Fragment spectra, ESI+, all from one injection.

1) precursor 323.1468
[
(81.0699,2) <C6H9+>
(93.0699,2) <C7H9+>
(95.0857,3) <C7H11+>
(105.0698,3) <C8H9+>
(107.0855,3) <C8H11+>
(119.0858,3) <C9H11+>
(121.1011,3) <C9H13+>
(123.0809,2) <C8H11O+>
(131.0859,2) <C10H11+>
(133.1011,2) <C10H13+>
(135.1165,3) <C10H15+>
(145.1012,2) <C11H13+>
(147.1168,2) <C11H15+>
(173.1327,2) <C13H17+>
(175.1116,2) <C12H15O+>
(189.1280,2) <C13H17O+>
(251.1254,19) <C12H20NaO4+ loss of C3H4O2>
(259.1686,3)
(287.2007,2)
(305.1752,4)
(305.2105,2)
(323.1471,100) <C15H24NaO6+ (precursor)>
]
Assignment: Ion formula probably C15H24NaO6+. RT = 9.4 min

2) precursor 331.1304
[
(83.0493,20) <C5H7O+>
(95.0857,4)
(101.0598,7) <C5H9O2+>
(105.0700,5) <C8H9+>
(107.0858,3)
(109.1013,3)
(119.0856,4)
(133.1014,4)
(157.1016,3)
(161.0963,3)
(171.1173,3)
(175.0155,100)
(219.1129,6) <C12H15N2O2+>
(225.1637,4)
(227.0468,6) <C7H12N2NaO3S+>
(231.0788,10)
(271.1704,6)
(275.0663,16)
(285.1851,9)
(295.1692,3)
(313.1781,10)
(331.1309,58) <C12H24N2NaO5S+ (precursor)>
]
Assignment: Ion formula probably C12H24N2NaO5S+. This spectrum alone may not be enough to confirm it. RT = 9.6 min

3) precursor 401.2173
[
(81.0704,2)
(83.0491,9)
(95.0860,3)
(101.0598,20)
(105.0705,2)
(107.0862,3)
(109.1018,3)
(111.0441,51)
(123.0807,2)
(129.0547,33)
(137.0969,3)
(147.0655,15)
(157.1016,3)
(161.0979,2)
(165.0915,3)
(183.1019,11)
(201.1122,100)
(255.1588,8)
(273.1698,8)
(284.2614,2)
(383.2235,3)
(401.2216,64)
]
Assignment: The ion at 201.1122 would be the monomer if this is a proton-bound dimer. Formula candidates: C20H33O8+, score 0.82. Top candidate: [M+H]+ of C20H32O8. Under C20H33O8+: assigned ions: 273.1698 C14H25O5+, 255.1588 C14H23O4+, 201.1122 C10H17O4+, 183.1019 C10H15O3+, 147.0655 C6H11O4+, 129.0547 C6H9O3+, 111.0441 C6H7O2+, 101.0598 C5H9O2+, 83.0491 C5H7O+. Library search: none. RT = 9.8 min

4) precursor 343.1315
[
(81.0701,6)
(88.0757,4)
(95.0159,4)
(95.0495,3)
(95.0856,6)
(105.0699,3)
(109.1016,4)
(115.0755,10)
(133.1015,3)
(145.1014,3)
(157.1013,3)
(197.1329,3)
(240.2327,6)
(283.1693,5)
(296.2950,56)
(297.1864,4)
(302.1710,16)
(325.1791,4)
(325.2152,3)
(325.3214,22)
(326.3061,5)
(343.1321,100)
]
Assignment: By mass alone: 157.1013 C12H13+, 145.1014 C11H13+, 133.1015 C10H13+, 115.0755 C6H11O2+, 109.1016 C8H13+, 105.0699 C8H9+, 95.0856 C7H11+, 95.0495 C6H7O+, 88.0757 C4H10NO+, 81.0701 C6H9+. No formula scored well. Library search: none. RT = 9.9 min

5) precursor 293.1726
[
(93.0699,6) <C7H9+>
(95.0492,7) <C6H7O+>
(107.0858,11) <C8H11+>
(109.0650,7) <C7H9O+>
(109.1013,7) <C8H13+>
(119.0858,7) <C9H11+>
(121.1013,8) <C9H13+>
(123.0808,6) <C8H11O+>
(131.0858,7) <C10H11+>
(133.1014,8) <C10H13+>
(145.1016,6) <C11H13+>
(147.1168,7) <C11H15+>
(149.0961,7) <C10H13O+>
(151.1119,9) <C10H15O+>
(159.1165,6) <C12H15+>
(229.1592,6)
(233.1537,6) <C15H21O2+ loss of H5NaO2>
(247.1703,6)
(252.2298,46)
(275.1691,13)
(275.1987,16)
(293.1730,100) <C15H26NaO4+ (precursor)>
]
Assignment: C15H26NaO4+; most likely C15H26O4 as [M+Na]+. No structure assigned. This ion alone may not settle the call. RT = 9.4 min

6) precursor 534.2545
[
(87.0442,11) <C4H7O2+>
(155.0704,100) <C8H11O3+>
(173.0811,9) <C8H13O4+>
(241.1067,11) <C12H17O5+>
(259.1178,9) <C12H19O6+>
(345.1535,4)
(431.1932,3)
]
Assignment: [M+NH4]+ of C24H36O12; best candidate, uncertain: CC1CC(=O)OC(C)CC(=O)OC(C)CC(=O)OC(C)CC(=O)OC(C)CC(=O)OC(C)CC(=O)O1. RT = 9.8 min.
Candidates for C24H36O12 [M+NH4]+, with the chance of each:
CC1CC(=O)OC(C)CC(=O)OC(C)CC(=O)OC(C)CC(=O)OC(C)CC(=O)OC(C)CC(=O)O1 (0.61)
CCC1OC(=O)C(CC)OC(=O)C(CC)OC(=O)C(CC)OC(=O)C(CC)OC(=O)C(CC)OC1=O (0.09)
something else (0.30)

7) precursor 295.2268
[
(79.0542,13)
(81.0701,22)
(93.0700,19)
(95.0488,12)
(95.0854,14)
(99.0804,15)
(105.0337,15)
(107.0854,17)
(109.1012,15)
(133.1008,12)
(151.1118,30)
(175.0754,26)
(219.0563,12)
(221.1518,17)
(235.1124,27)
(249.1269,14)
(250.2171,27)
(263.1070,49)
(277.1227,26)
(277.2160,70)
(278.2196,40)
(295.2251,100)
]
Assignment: Mass differences fit H2O to 277.2160. By mass alone: 151.1118 C10H15O+, 133.1008 C10H13+, 109.1012 C8H13+, 107.0854 C8H11+, 99.0804 C6H11O+, 95.0854 C7H11+, 95.0488 C6H7O+, 93.0700 C7H9+, 81.0701 C6H9+, 79.0542 C6H7+. No formula scored well. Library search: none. RT = 9.5 min

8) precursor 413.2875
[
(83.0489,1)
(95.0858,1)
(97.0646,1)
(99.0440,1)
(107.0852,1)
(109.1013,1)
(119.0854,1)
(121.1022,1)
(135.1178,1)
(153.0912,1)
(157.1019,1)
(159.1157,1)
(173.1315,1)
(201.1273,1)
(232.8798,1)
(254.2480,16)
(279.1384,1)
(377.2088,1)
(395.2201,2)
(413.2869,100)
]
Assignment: By mass alone: 119.0854 C9H11+, 109.1013 C8H13+, 107.0852 C8H11+, 95.0858 C7H11+. No formula scored well. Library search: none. RT = 9.7 min

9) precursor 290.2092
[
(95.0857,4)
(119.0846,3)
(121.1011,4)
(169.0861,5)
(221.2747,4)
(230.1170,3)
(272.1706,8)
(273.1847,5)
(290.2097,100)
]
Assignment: Ion formula probably C16H29NNaO2+. This ion alone may not settle the call. RT = 9.8 min

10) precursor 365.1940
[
(81.0701,2) <C6H9+>
(93.0702,2) <C7H9+>
(95.0858,2) <C7H11+>
(107.0858,3) <C8H11+>
(109.1015,3) <C8H13+>
(121.1015,3) <C9H13+>
(123.0808,4) <C8H11O+>
(145.1013,3) <C11H13+>
(159.1175,3) <C12H15+>
(177.0914,3) <C11H13O2+>
(189.1273,2) <C13H17O+>
(227.1068,3) <C15H15O2+>
(265.9773,5)
(266.0943,13)
(269.1560,2)
(287.1653,2) <C18H23O3+ loss of H7NaO3>
(301.1827,2)
(301.2154,2)
(324.1644,2)
(347.2238,2)
(348.1899,3) <C18H29NaO5+•>
(365.1945,100) <C18H30NaO6+ (precursor)>
]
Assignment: Ion formula probably C18H30NaO6+. This ion alone may not settle the call. RT = 9.5 min

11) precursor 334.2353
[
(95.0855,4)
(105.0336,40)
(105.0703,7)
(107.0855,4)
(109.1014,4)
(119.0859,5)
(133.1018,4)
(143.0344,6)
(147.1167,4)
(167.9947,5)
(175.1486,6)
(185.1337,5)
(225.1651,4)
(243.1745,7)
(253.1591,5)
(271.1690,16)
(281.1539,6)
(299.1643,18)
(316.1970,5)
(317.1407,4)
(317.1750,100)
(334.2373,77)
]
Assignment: Ion formula C18H33NNaO3+; adduct and structure open. This ion alone may not settle the call. RT = 9.6 min

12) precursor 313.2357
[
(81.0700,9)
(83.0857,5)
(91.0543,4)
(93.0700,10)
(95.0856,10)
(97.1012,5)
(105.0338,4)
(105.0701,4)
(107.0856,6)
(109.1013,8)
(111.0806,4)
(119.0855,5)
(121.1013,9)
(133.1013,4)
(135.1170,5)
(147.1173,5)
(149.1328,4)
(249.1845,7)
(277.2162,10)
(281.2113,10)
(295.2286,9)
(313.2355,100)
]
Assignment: By mass alone: 149.1328 C11H17+, 135.1170 C10H15+, 121.1013 C9H13+, 111.0806 C7H11O+, 109.1013 C8H13+, 107.0856 C8H11+, 105.0701 C8H9+, 97.1012 C7H13+, 95.0856 C7H11+, 93.0700 C7H9+, 91.0543 C7H7+, 83.0857 C6H11+, 81.0700 C6H9+. Commonly read as 91.0543 (benzyl or tropylium), though other structures fit. No formula scored well. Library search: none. RT = 10.2 min

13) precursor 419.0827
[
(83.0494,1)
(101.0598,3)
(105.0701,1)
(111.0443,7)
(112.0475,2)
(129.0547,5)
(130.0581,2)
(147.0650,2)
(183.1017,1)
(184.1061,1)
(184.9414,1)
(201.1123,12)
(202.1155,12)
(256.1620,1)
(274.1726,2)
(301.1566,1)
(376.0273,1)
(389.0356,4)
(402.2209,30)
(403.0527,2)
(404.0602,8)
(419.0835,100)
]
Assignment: By mass alone: 147.0650 C6H11O4+, 129.0547 C6H9O3+, 111.0443 C6H7O2+, 101.0598 C5H9O2+. No formula scored well. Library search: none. RT = 9.7 min

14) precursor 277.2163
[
(81.0702,15) <C6H9+>
(85.1012,32) <C6H13+>
(87.0441,24) <C4H7O2+>
(89.0598,100)
(93.0699,19) <C7H9+>
(95.0855,15) <C7H11+>
(107.0858,25) <C8H11+>
(109.1013,17) <C8H13+>
(119.0858,15) <C9H11+>
(121.1013,20) <C9H13+>
(133.0859,15)
(133.1011,23) <C10H13+>
(135.1167,23) <C10H15+>
(145.1010,15) <C11H13+>
(147.1169,74) <C11H15+>
(151.0965,35)
(159.1172,19) <C12H15+>
(161.0963,15) <C11H13O+>
(171.1172,16)
(199.1482,16) <C15H19+ loss of C3H10O2>
(259.1694,26)
(277.2165,58) <C18H29O2+ (precursor)>
]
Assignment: A weak lead: FA 18:4, C18H28O2, [M+H]+. RT = 9.9 min

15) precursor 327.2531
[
(81.0701,39) <C6H9+>
(85.1013,68) <C6H13+>
(93.0700,35) <C7H9+>
(95.0856,65) <C7H11+>
(107.0857,26) <C8H11+>
(113.0961,100) <C7H13O+>
(121.1013,75) <C9H13+>
(139.1118,56) <C9H15O+>
(147.0440,31)
(147.1171,30) <C11H15+>
(149.0959,31) <C10H13O+>
(165.1276,34) <C11H17O+>
(183.1382,30) <C11H19O2+>
(203.1067,48)
(210.1208,26)
(211.1234,39)
(217.1433,24) <C11H21O4+>
(239.1184,43)
(277.2164,93) <C18H29O2+ loss of CH6O2>
(295.2270,21) <C18H31O3+ loss of CH4O>
(309.1489,85)
(309.2425,50) <C19H33O3+ loss of H2O>
]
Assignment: C19H35O4+; most likely C19H34O4 as [M+H]+. No structure assigned. RT = 10.1 min

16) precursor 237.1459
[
(93.0700,9) <C7H9+>
(95.0854,13) <C7H11+>
(105.0698,9) <C8H9+>
(107.0857,10) <C8H11+>
(109.1011,11) <C8H13+>
(113.0233,28)
(119.0855,9) <C9H11+>
(121.1012,21) <C9H13+>
(131.0855,8) <C10H11+>
(133.1011,19) <C10H13+>
(145.1008,13) <C11H13+ loss of CH9NaO3>
(149.1326,8) <C11H17+ loss of CH5NaO3>
(159.1168,12) <C12H15+ loss of H7NaO3>
(161.1326,9) <C12H17+ loss of H5NaO3>
(173.1327,42)
(177.0911,9)
(177.1275,26) <C12H17O+ loss of H5NaO2>
(191.1429,11)
(201.1639,8)
(219.1381,27)
(219.1740,11)
(237.1473,100) <C12H22NaO3+ (precursor)>
]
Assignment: Ion formula probably C12H22NaO3+. This scan alone may not settle the call. RT = 9.4 min

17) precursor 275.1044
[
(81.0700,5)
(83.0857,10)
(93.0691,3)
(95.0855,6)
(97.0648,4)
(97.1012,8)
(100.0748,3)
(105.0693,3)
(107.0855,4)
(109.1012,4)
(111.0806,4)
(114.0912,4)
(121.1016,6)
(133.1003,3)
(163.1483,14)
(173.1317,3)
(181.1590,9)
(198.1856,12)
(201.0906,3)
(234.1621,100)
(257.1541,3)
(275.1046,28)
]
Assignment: Ion formula C17H16NaO2+; adduct and structure open. This ion alone may not settle the call. Some main peaks are unassigned, so the spectrum may be mixed. RT = 9.8 min

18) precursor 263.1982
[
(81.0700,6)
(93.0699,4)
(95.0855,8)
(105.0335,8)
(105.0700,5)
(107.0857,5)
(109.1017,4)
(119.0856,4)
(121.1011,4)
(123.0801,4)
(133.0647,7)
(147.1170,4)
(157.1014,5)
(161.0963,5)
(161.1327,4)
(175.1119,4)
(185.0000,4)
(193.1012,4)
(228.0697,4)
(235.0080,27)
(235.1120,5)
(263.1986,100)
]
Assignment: Ion formula C15H28NaO2+; adduct and structure open. This ion alone may not settle the call. RT = 10.3 min

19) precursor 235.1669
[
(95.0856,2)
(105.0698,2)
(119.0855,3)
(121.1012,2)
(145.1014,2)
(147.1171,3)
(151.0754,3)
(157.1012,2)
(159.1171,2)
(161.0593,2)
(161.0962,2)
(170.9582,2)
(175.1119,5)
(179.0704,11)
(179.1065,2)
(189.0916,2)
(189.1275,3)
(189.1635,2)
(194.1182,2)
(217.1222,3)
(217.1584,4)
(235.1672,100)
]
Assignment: Ion formula C13H24NaO2+; adduct and structure open. This ion alone may not settle the call. RT = 9.5 min

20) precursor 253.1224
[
(81.0700,10) <C6H9+>
(93.0700,6) <C7H9+>
(95.0492,14) <C6H7O+>
(95.0856,10) <C7H11+>
(105.0336,100) <C7H5O+>
(107.0856,7) <C8H11+>
(109.1011,7)
(119.0861,8) <C9H11+>
(121.1009,6) <C9H13+>
(133.0648,6) <C9H9O+>
(133.1013,7) <C10H13+>
(137.0958,7) <C9H13O+>
(141.0545,7)
(175.0755,91) <C11H11O2+ loss of C6H6>
(179.1065,6)
(193.1587,48)
(197.1168,16)
(207.0802,11) <C15H11O+ loss of C2H6O>
(221.1538,7)
(235.1121,97) <C17H15O+ loss of H2O>
(235.1682,11)
(253.1220,75) <C17H17O2+ (precursor)>
]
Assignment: C17H17O2+; most likely C17H16O2 as [M+H]+. No structure assigned. This scan alone may not settle the call. RT = 9.9 min

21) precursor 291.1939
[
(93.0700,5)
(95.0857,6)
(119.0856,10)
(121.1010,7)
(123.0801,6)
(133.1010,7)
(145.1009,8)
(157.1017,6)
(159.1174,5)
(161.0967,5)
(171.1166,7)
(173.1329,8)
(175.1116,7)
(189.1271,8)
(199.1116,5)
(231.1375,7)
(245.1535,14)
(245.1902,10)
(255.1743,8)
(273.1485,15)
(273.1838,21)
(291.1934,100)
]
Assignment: Mass differences fit H2O to 273.1838. By mass alone: 173.1329 C13H17+, 171.1166 C13H15+, 145.1009 C11H13+, 133.1010 C10H13+, 123.0801 C8H11O+, 121.1010 C9H13+, 119.0856 C9H11+, 95.0857 C7H11+, 93.0700 C7H9+. No formula scored well. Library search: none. RT = 9.5 min

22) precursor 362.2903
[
(81.0701,18) <C6H9+>
(85.1013,38) <C6H13+>
(93.0699,13) <C7H9+>
(95.0856,25) <C7H11+>
(97.1013,14) <C7H13+>
(107.0856,14) <C8H11+>
(113.0961,53) <C7H13O+>
(121.1013,28) <C9H13+>
(125.0963,17) <C8H13O+>
(139.1119,32) <C9H15O+>
(147.1169,14) <C11H15+>
(149.0963,16) <C10H13O+>
(155.1070,13) <C9H15O2+>
(165.1276,19) <C11H17O+>
(183.1380,16) <C11H19O2+>
(185.1174,25) <C10H17O3+>
(189.1125,14) <C9H17O4+>
(217.1436,18) <C11H21O4+>
(259.2058,13) <C18H27O+>
(277.2165,100) <C18H29O2+ loss of CH11NO3>
(295.2270,83) <C18H31O3+ loss of CH9NO2>
(309.2427,81) <C19H33O3+ loss of 2 H2O + NH3>
]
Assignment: A weak lead: FA 18:1;O3 methyl ester, C19H36O5, [M+NH4]+. RT = 9.7 min

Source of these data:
Source given for the study: environmental samples
MS platform: Q Exactive
Study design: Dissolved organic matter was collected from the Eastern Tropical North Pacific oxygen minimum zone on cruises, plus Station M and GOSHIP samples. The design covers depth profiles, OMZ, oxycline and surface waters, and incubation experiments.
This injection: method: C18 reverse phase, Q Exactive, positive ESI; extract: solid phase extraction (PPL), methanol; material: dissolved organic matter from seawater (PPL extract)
Dataset: Lab ETNP 2017 and 2018
Keywords: DOM, marine metabolomes
Accession: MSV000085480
